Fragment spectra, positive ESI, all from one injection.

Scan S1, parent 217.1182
55.0547 5 C4H7+ (C5H10N2O4 lost)
56.0500 5 C3H6N+ (C6H11NO4 lost)
70.0653 22 C4H8N+ (C5H9NO4 lost)
72.0811 7 C4H10N+ (C5H7NO4 lost)
74.0601 19 C3H8NO+ (C6H9NO3 lost)
81.0339 5 C5H5O+ (C4H12N2O3 lost)
84.0809 12 C5H10N+ (C4H7NO4 lost)
84.9599 5
85.0287 7 C4H5O2+ (C5H12N2O2 lost)
86.0600 5 C4H8NO+ (C5H9NO3 lost)
86.0964 9 C5H12N+ (C4H5NO4 lost)
98.0599 9 C5H8NO+ (C4H9NO3 lost)
100.0757 20 C5H10NO+ (C4H7NO3 lost)
101.0598 12 C5H9O2+ (C4H8N2O2 lost)
112.0756 7 C6H10NO+ (C3H7NO3 lost)
116.0705 47 C5H10NO2+ (C4H7NO2 lost)
118.0857 5 C5H12NO2+ (C4H5NO2 lost)
128.0706 7 C6H10NO2+ (C3H7NO2 lost)
129.1029 5 C6H13N2O+ (C3H4O3 lost)
137.0594 11 C8H9O2+ (CH8N2O2 lost)
140.0710 5 C7H10NO2+ (C2H7NO2 lost)
140.0819 5
142.0865 5 C7H12NO2+ (C2H5NO2 lost)
152.0711 6 C8H10NO2+ (CH7NO2 lost)
154.0860 5 C8H12NO2+ (CH5NO2 lost)
156.1023 5 C8H14NO2+ (CH3NO2 lost)
157.1337 5
158.0812 6 C7H12NO3+ (C2H5NO lost)
158.1177 7 C8H16NO2+ (CHNO2 lost)
163.0866 10 C9H11N2O+ (3 H2O lost)
172.0967 7 C8H14NO3+ (CH3NO lost)
181.0972 9 C9H13N2O2+ (2 H2O lost)
198.0759 6
199.1075 28 C9H15N2O3+ (H2O lost)
200.1279 50
217.1187 100 precursor
Annotation: Ion C9H17N2O4+, likely [M+H]+ of C9H16N2O4; structure open. Class: Carboxylic acids and derivatives. (p = 0.95). Retention 0.4 min.

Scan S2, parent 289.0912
85.0282 6 C4H5O2+
90.9763 7
101.0598 8 C5H9O2+ (C6H5N4NaO2 lost)
126.0905 6 C7H12NO+ (C4H2N3NaO3 lost)
144.1020 9
173.0433 100 C6H6N4NaO+ (C5H8O3 lost)
174.0382 11 C4H6N4O4+•
199.1066 7
Annotation: Ion C11H14N4NaO4+, likely [M+Na]+ of C11H14N4O4; structure open. This scan alone may not settle the call. (p = 0.87). Retention 0.5 min.

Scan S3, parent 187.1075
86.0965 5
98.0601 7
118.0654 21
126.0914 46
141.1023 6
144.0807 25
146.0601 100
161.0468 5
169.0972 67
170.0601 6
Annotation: Best ion formula, uncertain: C8H15N2O3+. Retention 0.9 min.

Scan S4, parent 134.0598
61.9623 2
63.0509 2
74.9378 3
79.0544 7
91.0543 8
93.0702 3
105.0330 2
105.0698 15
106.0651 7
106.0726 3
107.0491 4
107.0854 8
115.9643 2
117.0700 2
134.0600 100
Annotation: Ion C8H8NO+, likely [M+H]+ of C8H7NO; structure open. Retention 2.3 min.

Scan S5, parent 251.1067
83.0497 6 C5H7O+ (C12H8O lost)
90.9662 6
93.0701 12 C7H9+ (C10H6O2 lost)
93.8986 7
107.0491 100 C7H7O+ (C10H8O lost)
131.0858 10 C10H11+ (C7H4O2 lost)
149.0956 8
155.0861 8 C12H11+ (C5H4O2 lost)
157.0647 13 C11H9O+ (C6H6O lost)
193.0839 19
193.8888 8
205.1244 8
206.0575 6
217.8203 7
218.0734 8
233.0957 20 C17H13O+ (H2O lost)
233.1524 8
251.1043 58 precursor
Annotation: Best ion formula, uncertain: C17H15O2+. (p = 0.65). Retention 3.1 min.

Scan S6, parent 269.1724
62.0764 5
69.0698 6 C5H9+
81.0697 7 C6H9+ (C7H17NaO4 lost)
95.0854 6 C7H11+ (C6H15NaO4 lost)
101.1166 6
109.1009 5 C8H13+ (C5H13NaO4 lost)
121.1009 6 C9H13+ (C4H13NaO4 lost)
123.1165 7 C9H15+ (C4H11NaO4 lost)
130.9402 6
269.1722 100 precursor
Annotation: Best ion formula, uncertain: C13H26NaO4+. This ion alone may not settle the call. (p = 0.51). Retention 3.6 min.

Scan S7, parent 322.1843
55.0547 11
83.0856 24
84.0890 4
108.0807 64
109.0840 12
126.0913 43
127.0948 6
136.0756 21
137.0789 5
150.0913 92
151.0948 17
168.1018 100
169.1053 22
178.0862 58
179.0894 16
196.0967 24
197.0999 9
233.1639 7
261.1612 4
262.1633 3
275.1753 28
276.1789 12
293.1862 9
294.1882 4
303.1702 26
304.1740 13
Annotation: Ion C17H25N2O4+, likely [M+H]+ of C17H24N2O4; structure open. What was isolated is the M+1 isotope of that ion. (p = 0.79). Retention 3.7 min.

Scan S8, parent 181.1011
56.9652 10
63.0629 4
81.0695 6 C6H9+ (C8H4 lost)
93.0699 5 C7H9+ (C7H4 lost)
97.9914 4
103.0543 66 C8H7+ (C6H6 lost)
116.9721 8
121.0647 12
121.1008 12
123.0416 9
123.0806 12
135.0802 6
137.0597 24
140.0680 16
149.0603 6
153.0697 14 C12H9+ (C2H4 lost)
163.1116 9
165.0697 30 C13H9+ (CH4 lost)
166.0776 78 C13H10+•
176.9809 5
179.0854 31
181.1007 100 precursor
Annotation: Best ion formula, uncertain: C14H13+. (p = 0.79). Retention 4.7 min.
Structure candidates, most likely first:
10% 1,1-diphenylethanol, CC(O)(c1ccccc1)c1ccccc1 as [M+H-H2O]+
4% Stilbene, C(=Cc1ccccc1)c1ccccc1 as [M+H]+
86% not listed

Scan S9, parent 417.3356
81.0702 7 C6H9+
83.0854 5 C6H11+
95.0853 10 C7H11+
106.0499 24
109.1008 5 C8H13+
116.0342 11
133.1009 7 C10H13+
145.0605 57
145.1003 7 C11H13+
157.1003 7 C12H13+
161.1318 6 C12H17+
171.1165 6 C13H15+
215.1428 5 C15H19O+
237.2212 12 C16H29O+ (C11H16O2 lost)
243.2094 7
253.1946 24
266.2492 6
271.2056 20 C19H27O+ (C8H18O2 lost)
289.2162 100 C19H29O2+ (C8H16O lost)
290.2209 8
312.2527 8
381.2762 6
399.2847 11
417.3359 14 precursor
Annotation: Best ion formula, uncertain: C27H45O3+. (p = 0.82). Retention 6.0 min.
Structure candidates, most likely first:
29% CC(CO)CCC1OC2CC3C4CC=C5CC(O)CCC5(C)C4CCC3(C)C2C1C as [M+H]+
21% CC(C)CC1OC1C(C)C1(O)CCC2C3CC=C4CC(O)CCC4(C)C3CCC21C as [M+H]+
11% furost-5-en-3beta,22-diol, CC(C)CCC1(O)OC2CC3C4CC=C5CC(O)CCC5(C)C4CCC3(C)C2C1C as [M+H]+
4% CC(CO)CCC(O)C(C)C1C(O)CC2C3CC=C4CC(O)CCC4(C)C3CCC21C as [M+H-H2O]+
35% not listed

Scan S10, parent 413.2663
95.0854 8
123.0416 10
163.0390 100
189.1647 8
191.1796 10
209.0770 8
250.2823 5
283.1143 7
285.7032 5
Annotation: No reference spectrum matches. Tentative formulas, best first: C24H38NaO4+ 0.10. Fragments with one fitting formula: 95.0854 C7H11+. Retention 7.0 min.

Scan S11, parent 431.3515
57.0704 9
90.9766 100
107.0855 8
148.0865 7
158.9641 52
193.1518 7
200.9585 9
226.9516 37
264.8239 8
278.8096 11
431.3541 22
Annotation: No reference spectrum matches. Formula: undetermined. Fragments with one fitting formula: 148.0865 C8H10N3+, 107.0855 C8H11+. Retention 7.9 min.

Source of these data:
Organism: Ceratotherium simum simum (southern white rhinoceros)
MS platform: Q Exactive
Study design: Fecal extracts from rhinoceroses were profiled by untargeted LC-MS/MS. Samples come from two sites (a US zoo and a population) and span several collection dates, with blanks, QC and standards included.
Material: feces
Sex: male
Extract: methanol-water (1:1)
Method: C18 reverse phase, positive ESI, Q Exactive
Health: healthy
Study: SD Zoo - Rhino fecal samples 2019
